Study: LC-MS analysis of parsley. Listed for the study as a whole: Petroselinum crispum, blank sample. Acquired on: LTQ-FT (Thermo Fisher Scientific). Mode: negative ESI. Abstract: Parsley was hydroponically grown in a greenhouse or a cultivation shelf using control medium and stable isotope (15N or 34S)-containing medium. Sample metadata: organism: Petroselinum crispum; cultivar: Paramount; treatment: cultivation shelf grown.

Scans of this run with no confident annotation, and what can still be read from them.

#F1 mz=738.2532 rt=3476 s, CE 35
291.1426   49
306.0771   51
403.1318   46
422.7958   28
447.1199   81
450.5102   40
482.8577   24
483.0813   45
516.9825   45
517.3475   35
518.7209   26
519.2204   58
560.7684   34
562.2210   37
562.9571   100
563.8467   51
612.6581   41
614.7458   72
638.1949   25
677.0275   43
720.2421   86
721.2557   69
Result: Losses from the precursor: H2O to 720.2421, C6H8O6 to 562.2210. No formula scored well. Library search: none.

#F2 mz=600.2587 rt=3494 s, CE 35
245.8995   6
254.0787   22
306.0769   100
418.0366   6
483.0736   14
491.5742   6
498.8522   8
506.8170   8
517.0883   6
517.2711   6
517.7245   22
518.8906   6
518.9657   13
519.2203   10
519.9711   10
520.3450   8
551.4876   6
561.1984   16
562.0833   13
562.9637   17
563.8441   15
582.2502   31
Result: Losses from the precursor: H2O to 582.2502. Tentative formulas, best first: C35H38NO8-, score 0.46. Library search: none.

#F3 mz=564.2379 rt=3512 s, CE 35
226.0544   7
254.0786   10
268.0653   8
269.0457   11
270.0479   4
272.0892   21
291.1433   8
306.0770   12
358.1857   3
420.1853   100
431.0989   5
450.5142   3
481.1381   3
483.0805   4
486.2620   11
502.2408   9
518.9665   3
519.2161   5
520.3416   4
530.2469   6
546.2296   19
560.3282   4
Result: Tentative formulas, best first: C27H38N3O8S-, score 0.46. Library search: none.

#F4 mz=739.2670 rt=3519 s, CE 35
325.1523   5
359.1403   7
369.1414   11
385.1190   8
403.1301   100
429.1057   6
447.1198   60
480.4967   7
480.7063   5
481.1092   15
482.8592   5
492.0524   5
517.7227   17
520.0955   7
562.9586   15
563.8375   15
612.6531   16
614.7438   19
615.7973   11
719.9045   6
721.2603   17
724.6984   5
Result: Tentative formulas, best first: C35H42F3N2O12-, score 0.87; C44H39N2O9-, score 0.11. The first would be C35H43F3N2O12 as [M-H]-. Assuming C35H42F3N2O12-: assigned ions: 721.2603 C35H40F3N2O11-, 447.1198 C21H20FN2O8-. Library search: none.

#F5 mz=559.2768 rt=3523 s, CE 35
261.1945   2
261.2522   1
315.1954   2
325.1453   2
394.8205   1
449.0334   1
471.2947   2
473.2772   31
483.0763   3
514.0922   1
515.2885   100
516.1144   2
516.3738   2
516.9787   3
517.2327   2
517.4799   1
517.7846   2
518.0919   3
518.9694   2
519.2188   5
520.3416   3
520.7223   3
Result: Losses from the precursor: CO2 to 515.2885, C3H2O3 to 473.2772. Tentative formulas, best first: C27H43O12-, score 0.73; C28H39N4O8-, score 0.13. The first would be C27H44O12 as [M-H]-. Assuming C27H43O12-: main product ions: 515.2885 C26H43O10-, 473.2772 C24H41O9-. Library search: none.

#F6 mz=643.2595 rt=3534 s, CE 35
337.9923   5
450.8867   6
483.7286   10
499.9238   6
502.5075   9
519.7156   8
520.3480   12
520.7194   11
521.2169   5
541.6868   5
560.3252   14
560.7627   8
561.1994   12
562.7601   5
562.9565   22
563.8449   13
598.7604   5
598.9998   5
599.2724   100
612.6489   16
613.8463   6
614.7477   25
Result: Ion formula probably C30H43O15-. Some main peaks are unassigned, so the spectrum may be mixed.

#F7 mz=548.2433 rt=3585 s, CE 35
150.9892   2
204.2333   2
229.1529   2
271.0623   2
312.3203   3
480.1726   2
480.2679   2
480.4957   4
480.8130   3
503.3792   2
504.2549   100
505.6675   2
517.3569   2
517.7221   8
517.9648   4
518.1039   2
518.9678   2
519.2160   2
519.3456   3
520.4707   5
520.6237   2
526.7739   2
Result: Losses from the precursor: CO2 to 504.2549. Tentative formulas, best first: C35H34NO5-, score 0.24. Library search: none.

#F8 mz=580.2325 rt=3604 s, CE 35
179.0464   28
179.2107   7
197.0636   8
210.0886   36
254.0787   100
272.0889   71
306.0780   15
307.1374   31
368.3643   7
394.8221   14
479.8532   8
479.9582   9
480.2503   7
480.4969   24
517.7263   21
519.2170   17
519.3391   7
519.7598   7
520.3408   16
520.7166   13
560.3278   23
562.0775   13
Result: Ion formula probably C27H38N3O9S-. Class: Carboxylic acids and derivatives.
Candidates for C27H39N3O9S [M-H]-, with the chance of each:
CCCC1(SCC(NC(=O)CCC(N)C(=O)O)C(=O)NCC(=O)O)CCC2CC=C(CCCO)C3C(=O)OC1=C23: 0.18
other: 0.82
Annotated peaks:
519.2170 C26H35N2O7S- (CH3NO2 lost)
480.2503 C27H34N3O5- (H4O4S lost)
307.1374 C17H23O3S-
272.0889 C10H14N3O6-
254.0787 C10H12N3O5-
210.0886 C9H12N3O3-
197.0636 C10H13O2S-
179.0464 C8H7N2O3-
